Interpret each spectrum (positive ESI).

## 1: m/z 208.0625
BIG PEAKS (over 30%):
162.058 [C6H12NO2S+ loss of CH2O2]
MID-SIZE PEAKS (10 to 30%):
190.053 [C7H12NO3S+ loss of H2O], 208.064 [C7H14NO4S+ (precursor)]
SMALL PEAKS (up to 10%):
144.048 [C6H10NOS+ loss of CH2O2 + H2O], 163.060, 116.054, 191.055, 148.041, 196.050
Annotation: Best ion formula, uncertain: C7H14NO4S+. A better scan would help confirm this. Retention 1.5 min.

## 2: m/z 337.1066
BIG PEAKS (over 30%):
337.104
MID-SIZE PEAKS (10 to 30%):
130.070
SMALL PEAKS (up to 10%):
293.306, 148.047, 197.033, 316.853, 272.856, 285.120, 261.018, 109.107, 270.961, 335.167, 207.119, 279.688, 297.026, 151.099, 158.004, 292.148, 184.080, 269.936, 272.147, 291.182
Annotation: Best ion formula, uncertain: C18H18NaO5+. Another ion of the same compound would help confirm this. Retention 0.6 min.

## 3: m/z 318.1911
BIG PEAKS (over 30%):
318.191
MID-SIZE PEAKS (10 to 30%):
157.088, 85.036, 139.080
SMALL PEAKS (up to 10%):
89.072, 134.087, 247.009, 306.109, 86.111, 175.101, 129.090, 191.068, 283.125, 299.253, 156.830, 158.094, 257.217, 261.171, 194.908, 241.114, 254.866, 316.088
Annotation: Ion formula C15H28NO6+; adduct and structure open. A better scan would help confirm this. Retention 2.1 min.

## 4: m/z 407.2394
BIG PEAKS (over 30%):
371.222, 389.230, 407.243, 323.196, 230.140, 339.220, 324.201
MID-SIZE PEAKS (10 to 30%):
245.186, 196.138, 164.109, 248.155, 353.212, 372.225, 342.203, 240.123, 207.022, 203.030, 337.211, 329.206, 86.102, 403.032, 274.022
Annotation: Best ion formula, uncertain: C18H35N2O8+. Retention 2.0 min.

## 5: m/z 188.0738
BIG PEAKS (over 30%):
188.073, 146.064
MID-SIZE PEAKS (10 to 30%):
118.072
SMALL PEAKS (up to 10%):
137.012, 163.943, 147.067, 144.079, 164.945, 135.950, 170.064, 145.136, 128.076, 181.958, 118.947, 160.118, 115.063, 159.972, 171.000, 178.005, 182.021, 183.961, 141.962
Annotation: Best ion formula, uncertain: C8H14NO2S+. A better scan would help confirm this. Retention 0.9 min.

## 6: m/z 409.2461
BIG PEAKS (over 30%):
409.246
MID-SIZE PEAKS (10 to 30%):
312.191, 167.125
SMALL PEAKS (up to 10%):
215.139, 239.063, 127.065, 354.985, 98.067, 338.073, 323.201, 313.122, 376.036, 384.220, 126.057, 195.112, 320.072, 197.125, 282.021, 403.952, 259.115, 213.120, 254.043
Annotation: Ion formula C20H33N4O5+; adduct and structure open. A better scan would help confirm this. Retention 1.6 min.

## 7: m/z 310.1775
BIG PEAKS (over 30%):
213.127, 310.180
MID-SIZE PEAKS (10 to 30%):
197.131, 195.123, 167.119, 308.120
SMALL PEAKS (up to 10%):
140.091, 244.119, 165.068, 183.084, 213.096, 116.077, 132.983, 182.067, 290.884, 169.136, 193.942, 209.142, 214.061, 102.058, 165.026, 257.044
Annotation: Candidate ion formulas, none certain: C13H29NO5P+ 0.65; C15H24N3O4+ 0.10. The first would be C13H28NO5P as [M+H]+. If C13H29NO5P+: main product ions: 197.131 C8H22O3P+, 165.068 C6H14O3P+. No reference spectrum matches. Retention 0.5 min.

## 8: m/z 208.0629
BIG PEAKS (over 30%):
162.058 [C6H12NO2S+ loss of CH2O2]
MID-SIZE PEAKS (10 to 30%):
190.051, 208.065 [C7H14NO4S+ (precursor)], 144.001
SMALL PEAKS (up to 10%):
163.064, 134.066, 158.020, 134.040, 185.087, 116.059, 174.978, 84.964, 186.972, 144.052, 149.097, 162.017, 204.980, 166.062
Annotation: C7H14NO4S+; most likely C7H13NO4S as [M+H]+. No structure assigned. Class: Carboxylic acids and derivatives. A better scan would help confirm this. Retention 1.5 min.

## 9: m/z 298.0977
BIG PEAKS (over 30%):
136.067
MID-SIZE PEAKS (10 to 30%):
298.098 [C11H16N5O3S+ (precursor)], 257.251, 174.025, 202.101 [C8H16N3OS+ loss of C3N2O2], 274.916, 162.060
SMALL PEAKS (up to 10%):
184.021, 279.242, 258.256, 273.947, 137.070, 203.113, 155.147, 161.900, 187.110, 232.939, 193.004, 277.075, 277.093, 254.131, 273.108
Annotation: Tentatively 5'-methylthioadenosine, CSCC1OC(n2cnc3c(N)ncnc32)C(O)C1O or a related isomer (C11H15N5O3S, [M+H]+). Retention 1.0 min.
Possible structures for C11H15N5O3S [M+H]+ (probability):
- 5'-methylthioadenosine, CSCC1OC(n2cnc3c(N)ncnc32)C(O)C1O: 0.22
- CSC1C(O)C(CO)OC1n1cnc2c(N)ncnc21: 0.04
- something else: 0.74

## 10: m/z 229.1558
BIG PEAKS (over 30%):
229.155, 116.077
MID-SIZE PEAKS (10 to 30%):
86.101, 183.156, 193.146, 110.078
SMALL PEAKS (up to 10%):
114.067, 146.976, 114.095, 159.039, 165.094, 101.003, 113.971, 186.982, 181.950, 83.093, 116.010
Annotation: Ion formula C11H21N2O3+; adduct and structure open. A better scan would help confirm this. Much of the strong signal is not assigned to this ion. Retention 0.9 min.

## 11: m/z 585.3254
BIG PEAKS (over 30%):
314.172 [C14H24N3O5+], 585.325 [C26H45N6O9+ (precursor)]
MID-SIZE PEAKS (10 to 30%):
558.010, 217.120, 143.124, 415.206 [C19H31N2O8+], 264.034 [C8H10NO9+], 385.212, 254.041 [C9H8N3O6+]
SMALL PEAKS (up to 10%):
291.142, 450.121, 196.124, 480.220, 567.349, 331.166 [C18H23N2O4+], 226.921, 254.137, 554.594, 568.316, 569.327, 198.091 [C13H12NO+], 204.092
Annotation: C26H45N6O9+; most likely C26H44N6O9 as [M+H]+. No structure assigned. Class: Polypeptides. A better scan would help confirm this. Retention 1.9 min.
Possible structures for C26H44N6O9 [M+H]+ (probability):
- CC(N)C(=O)NC(C(=O)NC(C(=O)N1CCCC1C(=O)N1CCCC1C(=O)NC(C(=O)O)C(C)O)C(C)O)C(C)C (in silico): 0.14
- something else: 0.86

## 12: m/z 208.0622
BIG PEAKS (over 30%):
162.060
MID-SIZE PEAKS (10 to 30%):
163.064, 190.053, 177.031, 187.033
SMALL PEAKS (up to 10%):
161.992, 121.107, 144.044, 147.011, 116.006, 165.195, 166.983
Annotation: Best ion formula, uncertain: C10H10NO4+. A better scan would help confirm this. Retention 1.5 min.

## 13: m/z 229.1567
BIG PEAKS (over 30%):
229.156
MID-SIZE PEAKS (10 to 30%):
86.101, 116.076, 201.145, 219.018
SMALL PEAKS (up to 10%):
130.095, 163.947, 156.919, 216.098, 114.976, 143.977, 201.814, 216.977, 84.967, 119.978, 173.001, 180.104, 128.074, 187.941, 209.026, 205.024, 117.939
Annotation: Best ion formula, uncertain: C11H21N2O3+. A better scan would help confirm this. Retention 0.7 min.

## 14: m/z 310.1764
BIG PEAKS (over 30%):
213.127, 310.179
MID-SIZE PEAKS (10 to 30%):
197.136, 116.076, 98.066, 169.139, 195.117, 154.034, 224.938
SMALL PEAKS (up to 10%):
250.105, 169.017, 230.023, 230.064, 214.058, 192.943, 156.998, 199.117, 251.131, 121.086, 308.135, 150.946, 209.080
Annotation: Best ion formula, uncertain: C15H24N3O4+. A better scan would help confirm this. Retention 0.6 min.

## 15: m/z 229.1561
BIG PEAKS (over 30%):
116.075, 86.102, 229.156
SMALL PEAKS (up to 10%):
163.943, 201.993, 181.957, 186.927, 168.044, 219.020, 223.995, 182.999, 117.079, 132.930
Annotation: Best ion formula, uncertain: C11H21N2O3+. A better scan would help confirm this. Much of the strong signal is not assigned to this ion. Retention 1.1 min.

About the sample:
Source: Homo sapiens
Instrument: impact
Clinical group: healthy
Extract: ethanol-water (9:1)
Time: day 18
Method: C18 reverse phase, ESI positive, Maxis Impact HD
Material: feces
Project: Malawi Legume Study
Repository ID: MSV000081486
